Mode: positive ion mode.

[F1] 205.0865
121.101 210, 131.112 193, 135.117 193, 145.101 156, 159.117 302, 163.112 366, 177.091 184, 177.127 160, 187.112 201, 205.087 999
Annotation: Ion formula probably C12H13O3+. RT 9.2 min.

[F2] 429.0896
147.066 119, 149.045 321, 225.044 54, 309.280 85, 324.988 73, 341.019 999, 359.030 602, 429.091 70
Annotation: Reads as siloxane background ion. RT 9.3 min.

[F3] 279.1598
149.024 999 "C8H5O3+", 279.158 108 "C16H23O4+ (precursor)"
Annotation: Ion C16H23O4+, likely [M+H]+ of C16H22O4; structure open. Likely class: Benzene and substituted derivatives. RT 9.3 min.
Structure candidates for C16H22O4 [M+H]+, most likely first: Dibutyl phthalate, CCCCOC(=O)c1ccccc1C(=O)OCCCC: 0.30 | Octyl hydrogen phthalate, CCCCCCCCOC(=O)c1ccccc1C(=O)O: 0.05 | Diisobutyl phthalate, CC(C)COC(=O)c1ccccc1C(=O)OCC(C)C: 0.04 | something else: 0.61

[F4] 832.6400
97.101 77 "C7H13+", 111.117 55 "C8H15+", 117.091 150 "C6H13O2+", 131.071 65 "C6H11O3+", 133.086 999 "C6H13O3+", 175.097 50 "C8H15O4+", 177.113 342 "C8H17O4+", 221.139 60 "C10H21O5+", 313.311 49 "C20H41O2+"
Annotation: Tentatively CCCCCCCCCCCCCCCCOCCOCCOCCOCCOCCOCCOCCOCCOCCOCCOCCOCCOCCO or a related isomer (C42H86O14, [M+NH4]+). Likely class: Organooxygen compounds. RT 9.4 min.
Structure candidates for C42H86O14 [M+NH4]+, most likely first: CCCCCCCCCCCCCCCCOCCOCCOCCOCCOCCOCCOCCOCCOCCOCCOCCOCCOCCO: 0.56 | something else: 0.44

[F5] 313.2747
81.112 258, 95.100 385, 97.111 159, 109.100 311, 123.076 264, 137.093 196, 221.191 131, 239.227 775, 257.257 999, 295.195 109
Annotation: Ion formula C19H37O3+; adduct and structure open. A better scan would help confirm this. RT 9.6 min.

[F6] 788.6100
97.101 81 "C7H13+", 111.117 57 "C8H15+", 117.091 140 "C6H13O2+", 131.071 59 "C6H11O3+", 133.086 999 "C6H13O3+", 175.097 43 "C8H15O4+", 177.113 334 "C8H17O4+", 221.139 52 "C10H21O5+", 313.311 47 "C20H41O2+"
Annotation: Tentatively CCCCCCCCCCCCCCCCOCCOCCOCCOCCOCCOCCOCCOCCOCCOCCOCCOCCO or a related isomer (C40H82O13, [M+NH4]+). Likely class: Organooxygen compounds. RT 9.6 min.
Structure candidates for C40H82O13 [M+NH4]+, most likely first: CCCCCCCCCCCCCCCCOCCOCCOCCOCCOCCOCCOCCOCCOCCOCCOCCOCCO: 0.58 | CCCCCCCCC(CCCCCC)COCCOCCOCCOCCOCCOCCOCCOCCOCCOCCOCCOCCO: 0.04 | something else: 0.38

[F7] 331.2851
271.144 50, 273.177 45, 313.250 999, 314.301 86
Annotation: Ion formula probably C19H39O4+. This ion alone may not settle the call. Some main peaks are unassigned, so the spectrum may be mixed. RT 9.6 min.

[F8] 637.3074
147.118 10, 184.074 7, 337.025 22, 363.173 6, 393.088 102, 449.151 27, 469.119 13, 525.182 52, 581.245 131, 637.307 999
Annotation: Losses from the precursor: C4H8 to 581.245. Tentative formulas, best first: C29H49O15+, score 0.77. Top candidate: [M+H]+ of C29H48O15. If C29H49O15+: peaks explained: 581.245 C25H41O15+, 525.182 C21H33O15+, 469.119 C17H25O15+, 449.151 C15H29O15+, 393.088 C11H21O15+, 337.025 C7H13O15+, 147.118 C11H15+. RT 9.6 min.

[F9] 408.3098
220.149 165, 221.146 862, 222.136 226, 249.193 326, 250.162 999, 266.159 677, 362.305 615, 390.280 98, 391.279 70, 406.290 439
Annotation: Ion formula probably C22H43NNaO4+. This ion alone may not settle the call. Some main peaks are unassigned, so the spectrum may be mixed. RT 9.7 min.

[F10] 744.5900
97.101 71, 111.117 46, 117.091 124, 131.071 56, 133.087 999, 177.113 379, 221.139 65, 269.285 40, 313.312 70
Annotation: By mass alone: 133.087 C6H13O3+, 131.071 C6H11O3+, 117.091 C6H13O2+, 97.101 C7H13+. Tentative formulas, best first: C42H83NO7P+, score 0.36. RT 9.7 min.

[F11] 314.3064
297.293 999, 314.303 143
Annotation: Ion formula C19H40NO2+; adduct and structure open. A better scan would help confirm this. Some main peaks are unassigned, so the spectrum may be mixed. RT 9.8 min.

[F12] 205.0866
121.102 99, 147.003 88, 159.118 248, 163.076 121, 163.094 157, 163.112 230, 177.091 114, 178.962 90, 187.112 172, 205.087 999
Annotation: Ion formula probably C12H13O3+. A better scan would help confirm this. RT 9.8 min.

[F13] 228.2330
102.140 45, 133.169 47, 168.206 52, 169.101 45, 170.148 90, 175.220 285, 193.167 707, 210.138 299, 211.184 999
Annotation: Ion formula probably C14H30NO+. A better scan would help confirm this. Some main peaks are unassigned, so the spectrum may be mixed. RT 9.9 min.

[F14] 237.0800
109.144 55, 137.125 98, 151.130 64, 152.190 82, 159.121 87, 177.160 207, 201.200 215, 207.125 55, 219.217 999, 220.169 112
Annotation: Ion formula probably C12H14ClN2O+. A better scan would help confirm this. Some main peaks are unassigned, so the spectrum may be mixed. RT 10.1 min.

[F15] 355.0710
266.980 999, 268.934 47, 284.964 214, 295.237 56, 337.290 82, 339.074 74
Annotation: Reads as siloxane background ion. A better scan would help confirm this. RT 10.2 min.

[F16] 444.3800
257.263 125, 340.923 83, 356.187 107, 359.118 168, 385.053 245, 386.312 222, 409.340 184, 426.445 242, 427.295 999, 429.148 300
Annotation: Reads as siloxane background ion. A better scan would help confirm this. RT 10.2 min.

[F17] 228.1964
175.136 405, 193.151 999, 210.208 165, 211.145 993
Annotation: Ion formula C13H26NO2+; adduct and structure open. A better scan would help confirm this. Some main peaks are unassigned, so the spectrum may be mixed. RT 10.2 min.

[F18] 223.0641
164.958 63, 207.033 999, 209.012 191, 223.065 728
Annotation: Reads as siloxane background ion. RT 10.2 min.

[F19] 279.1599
149.024 999 "C8H5O3+", 279.158 74 "C16H23O4+ (precursor)"
Annotation: Tentatively Dibutyl phthalate, CCCCOC(=O)c1ccccc1C(=O)OCCCC or a related isomer (C16H22O4, [M+H]+). Likely class: Benzene and substituted derivatives. RT 10.3 min.
Structure candidates for C16H22O4 [M+H]+, most likely first: Dibutyl phthalate, CCCCOC(=O)c1ccccc1C(=O)OCCCC: 0.52 | Diisobutyl phthalate, CC(C)COC(=O)c1ccccc1C(=O)OCC(C)C: 0.05 | Octyl hydrogen phthalate, CCCCCCCCOC(=O)c1ccccc1C(=O)O: 0.05 | something else: 0.38

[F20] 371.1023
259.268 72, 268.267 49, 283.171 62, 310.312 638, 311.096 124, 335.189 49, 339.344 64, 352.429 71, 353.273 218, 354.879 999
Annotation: Reads as siloxane background ion. A better scan would help confirm this. RT 10.4 min.

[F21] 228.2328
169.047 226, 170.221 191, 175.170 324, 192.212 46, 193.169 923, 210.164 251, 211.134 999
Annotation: Ion formula probably C14H30NO+. A better scan would help confirm this. Some main peaks are unassigned, so the spectrum may be mixed. RT 10.4 min.

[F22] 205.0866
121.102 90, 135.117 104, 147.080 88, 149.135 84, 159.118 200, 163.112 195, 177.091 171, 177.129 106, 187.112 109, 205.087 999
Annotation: Ion formula probably C12H13O3+. A better scan would help confirm this. RT 10.5 min.

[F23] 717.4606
191.139 54 "C8H19N2O3+", 532.244 54 "C30H34N3O6+", 644.350 237, 699.507 120, 700.459 999 "C42H60N4O5+•"
Annotation: [M+NH4]+ of C42H57N3O6, probably Antioxidant TH-1790, Cc1cc(C(C)(C)C)c(O)c(C)c1Cn1c(=O)n(Cc2c(C)cc(C(C)(C)C)c(O)c2C)c(=O)n(Cc2c(C)cc(C(C)(C)C)c(O)c2C)c1=O. A better scan would help confirm this. RT 10.6 min.
Structure candidates for C42H57N3O6 [M+NH4]+, most likely first: Antioxidant TH-1790, Cc1cc(C(C)(C)C)c(O)c(C)c1Cn1c(=O)n(Cc2c(C)cc(C(C)(C)C)c(O)c2C)c(=O)n(Cc2c(C)cc(C(C)(C)C)c(O)c2C)c1=O: 0.76 | something else: 0.24

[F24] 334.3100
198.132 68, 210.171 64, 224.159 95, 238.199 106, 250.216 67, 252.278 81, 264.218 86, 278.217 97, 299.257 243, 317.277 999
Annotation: Ion formula probably C22H40NO+. A better scan would help confirm this. Some main peaks are unassigned, so the spectrum may be mixed. RT 10.6 min.

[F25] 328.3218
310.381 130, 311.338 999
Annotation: Ion formula C20H42NO2+; adduct and structure open. Some main peaks are unassigned, so the spectrum may be mixed. RT 10.9 min.

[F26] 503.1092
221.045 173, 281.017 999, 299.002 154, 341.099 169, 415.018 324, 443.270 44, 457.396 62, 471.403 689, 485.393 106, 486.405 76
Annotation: Reads as siloxane background ion. A better scan would help confirm this. RT 11.2 min.

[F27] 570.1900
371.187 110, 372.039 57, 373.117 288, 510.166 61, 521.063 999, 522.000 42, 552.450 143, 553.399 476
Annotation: Ion formula probably C28H32N3O8S+. A better scan would help confirm this. Some main peaks are unassigned, so the spectrum may be mixed. RT 11.2 min.

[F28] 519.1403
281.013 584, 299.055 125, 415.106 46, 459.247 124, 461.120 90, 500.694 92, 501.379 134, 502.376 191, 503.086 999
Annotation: Reads as siloxane background ion. A better scan would help confirm this. RT 11.2 min.

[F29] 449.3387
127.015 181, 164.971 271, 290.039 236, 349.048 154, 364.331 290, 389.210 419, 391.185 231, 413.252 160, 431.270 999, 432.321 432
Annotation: Ion formula probably C26H45N2O4+. A better scan would help confirm this. RT 11.3 min.

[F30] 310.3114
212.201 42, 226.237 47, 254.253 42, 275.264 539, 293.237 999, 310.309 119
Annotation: Ion formula probably C20H40NO+. Some main peaks are unassigned, so the spectrum may be mixed. RT 11.5 min.

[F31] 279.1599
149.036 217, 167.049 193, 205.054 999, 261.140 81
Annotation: Ion formula C16H23O4+; adduct and structure open. A better scan would help confirm this. Some main peaks are unassigned, so the spectrum may be mixed. RT 11.5 min.

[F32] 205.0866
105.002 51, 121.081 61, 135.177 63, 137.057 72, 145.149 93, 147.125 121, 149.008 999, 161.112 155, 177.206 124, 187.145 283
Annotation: Ion formula probably C12H13O3+. A better scan would help confirm this. Some main peaks are unassigned, so the spectrum may be mixed. RT 11.6 min.

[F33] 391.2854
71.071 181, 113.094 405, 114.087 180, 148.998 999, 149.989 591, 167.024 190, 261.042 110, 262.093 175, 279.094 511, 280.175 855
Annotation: Ion formula probably C24H39O4+. A better scan would help confirm this. Some main peaks are unassigned, so the spectrum may be mixed. RT 11.6 min.

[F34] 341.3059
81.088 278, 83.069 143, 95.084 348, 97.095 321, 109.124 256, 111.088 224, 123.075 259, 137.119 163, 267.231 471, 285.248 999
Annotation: Ion formula C21H41O3+; adduct and structure open. A better scan would help confirm this. RT 11.6 min.

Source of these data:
Instrument: LTQ Velos ETD
Method: lipidomics LC-MS/MS positive mode
Run type: pooled QC
Data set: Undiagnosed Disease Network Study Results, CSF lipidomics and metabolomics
